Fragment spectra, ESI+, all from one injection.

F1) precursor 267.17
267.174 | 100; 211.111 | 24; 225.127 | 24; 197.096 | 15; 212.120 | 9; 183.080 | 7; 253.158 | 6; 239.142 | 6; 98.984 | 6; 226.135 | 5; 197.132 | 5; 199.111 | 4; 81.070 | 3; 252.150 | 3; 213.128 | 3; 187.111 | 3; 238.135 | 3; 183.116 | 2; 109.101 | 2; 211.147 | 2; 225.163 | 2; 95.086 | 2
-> Small ions: 109.101 C8H13+, 95.086 C7H11+. Retention 51.6 min.

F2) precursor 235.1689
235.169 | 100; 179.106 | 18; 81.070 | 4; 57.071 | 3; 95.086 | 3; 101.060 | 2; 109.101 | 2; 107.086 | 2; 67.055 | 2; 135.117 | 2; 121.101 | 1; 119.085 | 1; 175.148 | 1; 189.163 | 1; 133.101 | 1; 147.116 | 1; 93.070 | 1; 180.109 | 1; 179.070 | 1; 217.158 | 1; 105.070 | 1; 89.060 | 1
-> Small ions: 147.116 C11H15+, 135.117 C10H15+, 133.101 C10H13+, 119.085 C9H11+, 109.101 C8H13+, 107.086 C8H11+, 101.060 C5H9O2+, 95.086 C7H11+, 93.070 C7H9+. Retention 51.6 min.

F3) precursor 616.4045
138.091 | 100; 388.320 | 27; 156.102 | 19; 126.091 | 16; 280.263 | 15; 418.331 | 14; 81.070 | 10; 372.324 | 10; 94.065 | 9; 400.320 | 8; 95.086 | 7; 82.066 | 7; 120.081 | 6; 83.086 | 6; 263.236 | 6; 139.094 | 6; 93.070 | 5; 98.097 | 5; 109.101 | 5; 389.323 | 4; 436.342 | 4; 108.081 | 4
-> Small ions: 156.102 C8H14NO2+, 138.091 C8H12NO+, 126.091 C7H12NO+, 120.081 C8H10N+, 95.086 C7H11+, 94.065 C6H8N+, 93.070 C7H9+. Retention 51.6 min.

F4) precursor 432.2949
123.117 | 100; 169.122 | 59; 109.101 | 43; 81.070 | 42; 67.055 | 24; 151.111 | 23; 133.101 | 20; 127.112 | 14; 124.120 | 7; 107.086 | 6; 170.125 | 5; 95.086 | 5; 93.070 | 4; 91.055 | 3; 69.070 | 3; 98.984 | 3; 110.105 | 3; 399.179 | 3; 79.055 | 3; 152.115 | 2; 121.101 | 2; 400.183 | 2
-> Small ions: 169.122 C10H17O2+, 151.111 C10H15O+, 133.101 C10H13+, 127.112 C8H15O+, 123.117 C9H15+, 109.101 C8H13+, 107.086 C8H11+. Retention 51.6 min.

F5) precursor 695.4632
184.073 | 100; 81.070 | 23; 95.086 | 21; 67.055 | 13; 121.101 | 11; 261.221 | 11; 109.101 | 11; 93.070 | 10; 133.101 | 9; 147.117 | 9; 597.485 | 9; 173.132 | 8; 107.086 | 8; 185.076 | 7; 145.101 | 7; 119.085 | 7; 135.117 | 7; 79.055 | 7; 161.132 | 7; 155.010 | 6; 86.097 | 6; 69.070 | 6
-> Small ions: 173.132 C13H17+, 161.132 C12H17+, 147.117 C11H15+, 145.101 C11H13+, 135.117 C10H15+, 133.101 C10H13+, 119.085 C9H11+, 109.101 C8H13+, 107.086 C8H11+, 95.086 C7H11+, 93.070 C7H9+. Retention 51.6 min.

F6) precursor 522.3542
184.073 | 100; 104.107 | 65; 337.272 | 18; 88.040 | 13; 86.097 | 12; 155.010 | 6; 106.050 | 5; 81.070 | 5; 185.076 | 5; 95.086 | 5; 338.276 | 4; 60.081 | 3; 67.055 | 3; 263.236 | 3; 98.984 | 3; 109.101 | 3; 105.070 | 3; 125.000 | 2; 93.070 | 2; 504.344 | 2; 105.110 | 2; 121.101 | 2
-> Small ions: 106.050 C3H8NO3+, 104.107 C5H14NO+. Commonly read as 104.107 (choline), though other structures fit. Retention 51.6 min.

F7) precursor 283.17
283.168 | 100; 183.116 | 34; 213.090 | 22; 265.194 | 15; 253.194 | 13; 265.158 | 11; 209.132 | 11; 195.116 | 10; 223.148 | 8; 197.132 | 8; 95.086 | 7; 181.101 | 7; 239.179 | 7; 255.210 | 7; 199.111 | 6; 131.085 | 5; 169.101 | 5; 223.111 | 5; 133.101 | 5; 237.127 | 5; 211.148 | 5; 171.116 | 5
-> Small ions: 171.116 C13H15+, 169.101 C13H13+, 133.101 C10H13+, 131.085 C10H11+, 95.086 C7H11+. Retention 51.6 min.

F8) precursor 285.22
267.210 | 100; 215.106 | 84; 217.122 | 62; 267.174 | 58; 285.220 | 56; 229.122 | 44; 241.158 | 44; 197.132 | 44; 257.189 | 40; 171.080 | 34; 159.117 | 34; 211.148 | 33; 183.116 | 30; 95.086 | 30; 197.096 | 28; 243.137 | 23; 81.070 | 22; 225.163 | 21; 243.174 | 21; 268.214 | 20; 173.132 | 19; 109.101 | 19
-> Small ions: 173.132 C13H17+, 159.117 C12H15+, 109.101 C8H13+, 95.086 C7H11+. Retention 51.6 min.

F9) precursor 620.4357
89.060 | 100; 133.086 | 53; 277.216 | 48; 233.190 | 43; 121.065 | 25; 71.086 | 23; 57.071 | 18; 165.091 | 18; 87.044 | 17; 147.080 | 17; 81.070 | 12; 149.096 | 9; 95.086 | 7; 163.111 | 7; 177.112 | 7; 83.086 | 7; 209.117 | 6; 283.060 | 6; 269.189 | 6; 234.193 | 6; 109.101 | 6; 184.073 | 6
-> Small ions: 163.111 C11H15O+, 149.096 C10H13O+, 133.086 C6H13O3+, 121.065 C8H9O+, 109.101 C8H13+, 95.086 C7H11+, 89.060 C4H9O2+. Commonly read as 133.086 (polyethylene glycol unit), 89.060 (polyethylene glycol unit), though other structures fit. Retention 51.6 min.

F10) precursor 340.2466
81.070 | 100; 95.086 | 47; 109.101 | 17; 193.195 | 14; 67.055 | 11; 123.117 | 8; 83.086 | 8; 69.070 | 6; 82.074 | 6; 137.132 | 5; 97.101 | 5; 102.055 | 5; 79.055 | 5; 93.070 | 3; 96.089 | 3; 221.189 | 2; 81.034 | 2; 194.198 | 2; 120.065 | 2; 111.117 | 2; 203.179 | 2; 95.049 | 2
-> Small ions: 137.132 C10H17+, 123.117 C9H15+, 109.101 C8H13+, 97.101 C7H13+, 95.086 C7H11+. Retention 51.7 min.

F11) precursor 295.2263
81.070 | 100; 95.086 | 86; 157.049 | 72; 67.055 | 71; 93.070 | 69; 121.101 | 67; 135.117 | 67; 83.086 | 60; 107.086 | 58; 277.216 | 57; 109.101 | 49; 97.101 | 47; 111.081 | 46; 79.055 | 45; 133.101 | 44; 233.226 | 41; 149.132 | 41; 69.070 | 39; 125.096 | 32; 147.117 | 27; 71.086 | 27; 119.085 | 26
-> Small ions: 149.132 C11H17+, 147.117 C11H15+, 135.117 C10H15+, 133.101 C10H13+, 125.096 C8H13O+, 119.085 C9H11+, 111.081 C7H11O+, 109.101 C8H13+, 107.086 C8H11+, 97.101 C7H13+, 95.086 C7H11+, 93.070 C7H9+. Retention 51.7 min.

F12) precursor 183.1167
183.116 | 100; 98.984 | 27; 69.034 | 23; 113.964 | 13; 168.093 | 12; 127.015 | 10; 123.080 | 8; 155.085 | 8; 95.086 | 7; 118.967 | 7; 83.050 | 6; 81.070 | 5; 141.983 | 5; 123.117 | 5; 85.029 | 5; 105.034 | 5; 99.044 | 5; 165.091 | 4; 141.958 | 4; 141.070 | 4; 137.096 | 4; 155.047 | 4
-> Small ions: 155.085 C12H11+, 141.070 C11H9+, 95.086 C7H11+. Retention 51.7 min.

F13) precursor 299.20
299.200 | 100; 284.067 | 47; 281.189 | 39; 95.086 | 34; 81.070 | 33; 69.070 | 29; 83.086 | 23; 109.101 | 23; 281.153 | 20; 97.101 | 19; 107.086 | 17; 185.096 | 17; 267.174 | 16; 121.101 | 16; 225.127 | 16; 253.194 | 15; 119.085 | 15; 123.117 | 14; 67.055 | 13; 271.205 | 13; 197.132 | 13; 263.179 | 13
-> Small ions: 123.117 C9H15+, 119.085 C9H11+, 109.101 C8H13+, 107.086 C8H11+, 97.101 C7H13+, 95.086 C7H11+. Retention 51.7 min.

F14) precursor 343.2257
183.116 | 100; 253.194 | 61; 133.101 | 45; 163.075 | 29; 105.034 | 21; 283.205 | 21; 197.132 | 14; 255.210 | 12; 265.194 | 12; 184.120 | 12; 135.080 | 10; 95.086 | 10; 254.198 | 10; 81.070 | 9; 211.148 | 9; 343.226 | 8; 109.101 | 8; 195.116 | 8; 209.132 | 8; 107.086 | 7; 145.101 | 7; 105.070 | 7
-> Small ions: 145.101 C11H13+, 135.080 C9H11O+, 133.101 C10H13+, 109.101 C8H13+, 107.086 C8H11+, 105.070 C8H9+, 95.086 C7H11+. Retention 51.7 min.

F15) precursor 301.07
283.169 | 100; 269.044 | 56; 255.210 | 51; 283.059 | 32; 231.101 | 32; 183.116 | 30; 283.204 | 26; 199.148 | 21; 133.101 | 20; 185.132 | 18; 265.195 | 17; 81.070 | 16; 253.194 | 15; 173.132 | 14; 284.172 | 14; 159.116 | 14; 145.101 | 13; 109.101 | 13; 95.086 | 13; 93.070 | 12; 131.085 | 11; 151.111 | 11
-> Small ions: 133.101 C10H13+, 131.085 C10H11+, 95.086 C7H11+, 93.070 C7H9+. Retention 51.7 min.

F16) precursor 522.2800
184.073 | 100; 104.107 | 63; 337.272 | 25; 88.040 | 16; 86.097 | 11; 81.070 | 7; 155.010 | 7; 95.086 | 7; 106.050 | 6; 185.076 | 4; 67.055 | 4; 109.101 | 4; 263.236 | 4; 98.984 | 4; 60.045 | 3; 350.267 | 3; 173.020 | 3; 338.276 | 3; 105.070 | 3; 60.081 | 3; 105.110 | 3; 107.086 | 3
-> Small ions: 106.050 C3H8NO3+, 104.107 C5H14NO+, 95.086 C7H11+, 88.040 C3H6NO2+, 86.097 C5H12N+. Commonly read as 104.107 (choline), though other structures fit. Retention 51.7 min.

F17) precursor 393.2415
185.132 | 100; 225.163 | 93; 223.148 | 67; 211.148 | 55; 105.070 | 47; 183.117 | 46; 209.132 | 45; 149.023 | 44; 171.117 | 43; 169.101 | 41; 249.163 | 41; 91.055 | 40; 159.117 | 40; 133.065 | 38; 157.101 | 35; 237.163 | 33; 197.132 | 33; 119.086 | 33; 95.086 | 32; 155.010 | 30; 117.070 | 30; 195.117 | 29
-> Small ions: 171.117 C13H15+, 169.101 C13H13+, 159.117 C12H15+, 157.101 C12H13+, 119.086 C9H11+, 117.070 C9H9+, 105.070 C8H9+, 95.086 C7H11+. Retention 51.7 min.

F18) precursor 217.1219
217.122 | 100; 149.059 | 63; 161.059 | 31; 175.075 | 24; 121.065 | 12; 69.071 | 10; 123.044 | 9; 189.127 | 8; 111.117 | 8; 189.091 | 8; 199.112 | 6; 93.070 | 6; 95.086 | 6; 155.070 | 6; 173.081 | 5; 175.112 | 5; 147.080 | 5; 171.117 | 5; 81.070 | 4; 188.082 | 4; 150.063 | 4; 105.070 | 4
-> Small ions: 171.117 C13H15+, 123.044 C7H7O2+, 121.065 C8H9O+, 111.117 C8H15+, 105.070 C8H9+. Retention 51.7 min.

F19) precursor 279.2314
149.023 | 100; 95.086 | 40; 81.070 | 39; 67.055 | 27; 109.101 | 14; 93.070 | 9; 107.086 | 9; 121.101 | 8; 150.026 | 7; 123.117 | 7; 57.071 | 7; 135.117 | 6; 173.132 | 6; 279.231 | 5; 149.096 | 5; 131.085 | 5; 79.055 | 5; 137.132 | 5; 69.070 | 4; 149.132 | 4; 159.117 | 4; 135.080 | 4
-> Small ions: 135.117 C10H15+, 123.117 C9H15+, 109.101 C8H13+, 107.086 C8H11+, 95.086 C7H11+, 93.070 C7H9+. Retention 51.7 min.

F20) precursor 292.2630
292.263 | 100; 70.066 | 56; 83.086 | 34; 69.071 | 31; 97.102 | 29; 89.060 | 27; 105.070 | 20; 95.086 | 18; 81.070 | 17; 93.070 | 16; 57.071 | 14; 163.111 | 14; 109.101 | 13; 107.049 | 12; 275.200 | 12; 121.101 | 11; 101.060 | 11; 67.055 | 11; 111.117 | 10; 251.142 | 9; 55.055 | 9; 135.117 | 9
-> Small ions: 163.111 C11H15O+, 135.117 C10H15+, 111.117 C8H15+, 109.101 C8H13+, 107.049 C7H7O+, 105.070 C8H9+, 97.102 C7H13+, 95.086 C7H11+, 93.070 C7H9+. Retention 51.7 min.

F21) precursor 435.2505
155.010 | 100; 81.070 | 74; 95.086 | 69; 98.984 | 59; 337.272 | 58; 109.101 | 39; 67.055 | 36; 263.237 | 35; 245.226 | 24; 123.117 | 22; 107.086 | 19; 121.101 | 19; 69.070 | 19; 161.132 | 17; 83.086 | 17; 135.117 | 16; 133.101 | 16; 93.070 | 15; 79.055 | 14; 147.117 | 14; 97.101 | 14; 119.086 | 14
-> Small ions: 161.132 C12H17+, 147.117 C11H15+, 135.117 C10H15+, 133.101 C10H13+, 123.117 C9H15+, 119.086 C9H11+, 109.101 C8H13+, 107.086 C8H11+, 97.101 C7H13+, 95.086 C7H11+. Retention 51.7 min.

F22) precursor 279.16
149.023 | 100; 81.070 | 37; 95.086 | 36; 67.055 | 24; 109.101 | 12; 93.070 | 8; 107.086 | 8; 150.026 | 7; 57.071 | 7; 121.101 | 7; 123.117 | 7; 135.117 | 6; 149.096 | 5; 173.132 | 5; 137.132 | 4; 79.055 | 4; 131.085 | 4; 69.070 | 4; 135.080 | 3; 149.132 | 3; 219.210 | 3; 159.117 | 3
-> Small ions: 135.117 C10H15+, 123.117 C9H15+, 109.101 C8H13+, 107.086 C8H11+, 95.086 C7H11+, 93.070 C7H9+. Retention 51.7 min.

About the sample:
Species: Aspergillus wentii
Instrument: Q Exactive
Title: FAC-MS A terreus
